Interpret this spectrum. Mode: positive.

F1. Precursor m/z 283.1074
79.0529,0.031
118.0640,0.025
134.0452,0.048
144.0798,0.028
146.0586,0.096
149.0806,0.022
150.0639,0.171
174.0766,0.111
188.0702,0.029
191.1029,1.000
Ion formula probably C16H15N2O3+. This scan alone may not settle the call. Some main peaks are unassigned, so the spectrum may be mixed. RT = 2.3 min

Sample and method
Source: Homo sapiens
MS platform: maXis
Preparation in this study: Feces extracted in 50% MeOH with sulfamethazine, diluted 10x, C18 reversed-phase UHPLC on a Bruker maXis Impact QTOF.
Treatment: no buffer
Method: C18 RP-UHPLC, Bruker maXis Impact
Clinical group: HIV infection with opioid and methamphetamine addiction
Extract: 50% methanol
Material: feces
Project: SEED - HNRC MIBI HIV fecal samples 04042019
